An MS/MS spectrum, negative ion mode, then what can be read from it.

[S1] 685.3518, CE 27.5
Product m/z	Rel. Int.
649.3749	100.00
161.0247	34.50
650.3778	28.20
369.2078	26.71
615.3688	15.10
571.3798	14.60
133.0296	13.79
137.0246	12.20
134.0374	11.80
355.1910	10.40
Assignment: Ion C39H54ClO8-, likely [M+Cl]- of C39H54O8; structure open.

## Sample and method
Source given for the study: Callistemon rigidus
Mass spectrometer: Q Exactive
Study: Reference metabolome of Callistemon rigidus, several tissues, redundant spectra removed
